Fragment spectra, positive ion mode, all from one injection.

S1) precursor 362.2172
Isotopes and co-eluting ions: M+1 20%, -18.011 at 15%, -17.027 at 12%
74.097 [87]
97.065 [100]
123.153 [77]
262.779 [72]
Tentative composition C17H32NO7+. A better scan would help confirm this. Confidence 0.83. Observed at 16.6 min. CE 30.
Peaks: 97.065 = C6H9O+

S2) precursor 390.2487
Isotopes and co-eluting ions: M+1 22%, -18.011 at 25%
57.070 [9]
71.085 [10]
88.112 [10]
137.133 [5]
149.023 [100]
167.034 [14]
Fragments with one fitting formula: 88.112 C5H14N+, 71.085 C5H11+, 57.070 C4H9+. Observed at 16.7 min. CE 30.

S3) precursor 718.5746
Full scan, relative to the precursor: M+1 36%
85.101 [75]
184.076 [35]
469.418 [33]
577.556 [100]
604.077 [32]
Tentative composition C40H81NO7P+. Observed at 16.6 min. CE 30.

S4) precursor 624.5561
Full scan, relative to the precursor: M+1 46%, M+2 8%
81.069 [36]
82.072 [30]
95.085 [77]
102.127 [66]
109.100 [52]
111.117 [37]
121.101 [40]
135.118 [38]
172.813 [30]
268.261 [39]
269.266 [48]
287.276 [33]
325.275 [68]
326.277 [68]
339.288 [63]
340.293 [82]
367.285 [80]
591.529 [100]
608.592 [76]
Composition C38H74NO5+; not identified further. Observed at 16.7 min. CE 30.

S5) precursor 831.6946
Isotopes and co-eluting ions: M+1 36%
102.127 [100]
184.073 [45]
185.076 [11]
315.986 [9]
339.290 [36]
Tentative composition C47H96N2O7P+. This ion alone may not settle the call. Confidence 0.74. Observed at 16.7 min. CE 30.
Peaks: 102.127 = C6H16N+ | 184.073 = C5H15NO4P+ | 339.290 = C24H37N+•

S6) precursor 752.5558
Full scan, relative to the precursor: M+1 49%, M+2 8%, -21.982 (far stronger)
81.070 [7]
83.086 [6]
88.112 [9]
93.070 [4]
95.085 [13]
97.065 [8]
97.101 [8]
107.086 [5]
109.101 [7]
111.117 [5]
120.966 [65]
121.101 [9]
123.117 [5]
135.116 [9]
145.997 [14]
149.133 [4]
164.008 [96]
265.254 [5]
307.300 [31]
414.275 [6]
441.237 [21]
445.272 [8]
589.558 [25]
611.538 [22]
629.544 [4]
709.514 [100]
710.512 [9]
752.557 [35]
Likely the lipid PE O-36:2 (C41H80NO7P, [M+Na]+). This ion alone may not settle the call. Confidence 0.86. Observed at 16.6 min. CE 30.
Peaks: 81.070 = C6H9+ | 83.086 = C6H11+ | 88.112 = C5H14N+ | 93.070 = C7H9+ | 95.085 = C7H11+ | 97.065 = C6H9O+ | 97.101 = C7H13+ | 107.086 = C8H11+ | 109.101 = C8H13+ | 111.117 = C8H15+ | 121.101 = C9H13+ | 123.117 = C9H15+ | 135.116 = C10H15+ | 145.997 = C2H6NNaO3P+ | 149.133 = C11H17+ | 164.008 = C2H8NNaO4P+ | 307.300 = C21H39O+ | 414.275 = C22H41NO4P+ | 441.237 = C21H39NaO6P+ | 709.514 = C39H75NaO7P+ (C2H5N lost) | 752.557 = C41H80NNaO7P+ (precursor)

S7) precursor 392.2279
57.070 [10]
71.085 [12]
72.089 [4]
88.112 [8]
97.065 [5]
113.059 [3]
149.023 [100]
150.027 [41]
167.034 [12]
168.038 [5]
Tentative composition C18H34NO8+. This spectrum alone may not be enough to confirm it. Confidence 0.71. The spectrum may be mixed. Observed at 16.7 min. CE 30.
Peaks: 57.070 = C4H9+ | 71.085 = C5H11+ | 97.065 = C6H9O+ | 149.023 = C8H5O3+ | 167.034 = C8H7O4+

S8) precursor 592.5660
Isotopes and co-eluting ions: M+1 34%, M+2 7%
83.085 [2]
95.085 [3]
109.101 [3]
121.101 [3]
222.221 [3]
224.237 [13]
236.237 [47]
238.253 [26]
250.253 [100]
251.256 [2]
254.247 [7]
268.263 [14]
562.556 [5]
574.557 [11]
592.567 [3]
Tentatively the lipid Cer 38:2;O2 (C38H73NO3, [M+H]+). Confidence 0.56. Observed at 16.6 min. CE 30.
Peaks: 224.237 = C15H30N+ | 236.237 = C16H30N+ | 238.253 = C16H32N+ | 250.253 = C17H32N+ | 254.247 = C16H32NO+ | 268.263 = C17H34NO+ | 562.556 = C37H72NO2+ (CH2O lost) | 592.567 = C38H74NO3+ (precursor)

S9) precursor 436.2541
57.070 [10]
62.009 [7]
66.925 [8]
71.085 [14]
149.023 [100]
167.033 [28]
Fragments with one fitting formula: 167.033 C8H7O4+, 71.085 C5H11+, 57.070 C4H9+. The spectrum may be mixed. Observed at 16.6 min. CE 30.

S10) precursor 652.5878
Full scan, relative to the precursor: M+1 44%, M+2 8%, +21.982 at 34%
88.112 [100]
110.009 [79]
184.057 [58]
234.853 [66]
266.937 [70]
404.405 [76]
Tentative composition C40H78NO5+. A better scan would help confirm this. Observed at 16.6 min. CE 30.

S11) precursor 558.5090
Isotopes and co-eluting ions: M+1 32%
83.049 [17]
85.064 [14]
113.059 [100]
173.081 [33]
Ion C33H68NO5+, likely [M+NH4]+ of C33H64O5; structure open. Confidence 0.79. Observed at 16.6 min. CE 30.
Peaks: 83.049 = C5H7O+ | 85.064 = C5H9O+ | 113.059 = C6H9O2+ | 173.081 = C8H13O4+

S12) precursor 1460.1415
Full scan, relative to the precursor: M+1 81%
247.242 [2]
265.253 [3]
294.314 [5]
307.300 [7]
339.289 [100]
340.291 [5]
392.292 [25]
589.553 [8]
Likely the lipid PE O-36:2 (C41H80NO7P, [2M+H]+). This ion alone may not settle the call. Confidence 0.86. Observed at 16.6 min. CE 30.
Peaks: 294.314 = C20H40N+ | 307.300 = C21H39O+ | 339.289 = C21H39O3+ | 392.292 = C20H43NO4P+

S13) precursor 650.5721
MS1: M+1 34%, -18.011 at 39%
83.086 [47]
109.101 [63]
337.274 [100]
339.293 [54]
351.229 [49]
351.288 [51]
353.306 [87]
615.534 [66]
Composition C40H76NO5+; not identified further. Likely class: Glycerolipids. Confidence 0.99. Observed at 16.7 min. CE 30.
Peaks: 83.086 = C6H11+ | 109.101 = C8H13+ | 351.288 = C22H39O3+ | 353.306 = C25H39N+• | 615.534 = C40H71O4+ (H2O + NH3 lost)

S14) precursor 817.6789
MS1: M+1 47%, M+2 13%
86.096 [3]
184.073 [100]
Tentative composition C46H94N2O7P+. This ion alone may not settle the call. Confidence 0.88. Observed at 16.6 min. CE 30.
Peaks: 184.073 = C5H15NO4P+

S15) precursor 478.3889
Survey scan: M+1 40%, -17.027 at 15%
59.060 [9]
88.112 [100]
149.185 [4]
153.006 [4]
Tentative composition C29H52NO4+. Likely class: Steroids and steroid derivatives. Confidence 0.84. Observed at 16.7 min. CE 30.
Peaks: 88.112 = C5H14N+

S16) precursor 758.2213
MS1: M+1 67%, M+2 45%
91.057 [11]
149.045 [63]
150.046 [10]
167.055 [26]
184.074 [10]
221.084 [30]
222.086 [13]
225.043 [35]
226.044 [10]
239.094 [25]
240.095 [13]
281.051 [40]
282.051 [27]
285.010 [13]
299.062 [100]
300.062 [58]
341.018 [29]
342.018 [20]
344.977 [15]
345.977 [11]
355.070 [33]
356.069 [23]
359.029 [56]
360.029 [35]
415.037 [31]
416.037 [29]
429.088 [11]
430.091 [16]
Fragments with one fitting formula: 149.045 C5H9O5+. Observed at 16.6 min. CE 30.

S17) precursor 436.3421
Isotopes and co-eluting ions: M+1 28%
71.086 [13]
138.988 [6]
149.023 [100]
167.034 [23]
Ion C26H46NO4+, likely [M+NH4]+ of C26H42O4; structure open. Likely class: Benzene and substituted derivatives. Confidence 0.93. Observed at 16.6 min. CE 30.
Peaks: 71.086 = C5H11+ | 149.023 = C8H5O3+ | 167.034 = C8H7O4+
Candidates for C26H42O4 [M+NH4]+, with the chance of each: Dinonyl phthalate, CCCCCCCCCOC(=O)c1ccccc1C(=O)OCCCCCCCCC 0.11 | Octyl decyl phthalate, CCCCCCCCCCOC(=O)c1ccccc1C(=O)OCCCCCCCC 0.05 | 1-O-heptyl 2-O-undecyl benzene-1,2-dicarboxylate, CCCCCCCCCCCOC(=O)c1ccccc1C(=O)OCCCCCCC 0.04 | bis(2-ethylheptyl) benzene-1,2-dicarboxylate, CCCCCC(CC)COC(=O)c1ccccc1C(=O)OCC(CC)CCCCC 0.03 | other 0.77

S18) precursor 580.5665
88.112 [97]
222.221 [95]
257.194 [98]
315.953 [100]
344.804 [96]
Composition C37H74NO3+; not identified further. A better scan would help confirm this. Much of the strong signal is not assigned to this ion. Observed at 16.6 min. CE 30.

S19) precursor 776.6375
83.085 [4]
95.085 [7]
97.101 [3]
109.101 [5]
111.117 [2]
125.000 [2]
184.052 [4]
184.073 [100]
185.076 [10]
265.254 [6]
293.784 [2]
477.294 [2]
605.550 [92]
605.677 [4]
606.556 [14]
Likely the lipid SM 38:1;O3 (C43H88N2O7P, [M]+). What was isolated is the M+1 isotope of that ion. Confidence 0.79. The spectrum may be mixed. Observed at 16.7 min. CE 30.

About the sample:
MS platform: Thermo Orbitrap ID-X Tribrid
Run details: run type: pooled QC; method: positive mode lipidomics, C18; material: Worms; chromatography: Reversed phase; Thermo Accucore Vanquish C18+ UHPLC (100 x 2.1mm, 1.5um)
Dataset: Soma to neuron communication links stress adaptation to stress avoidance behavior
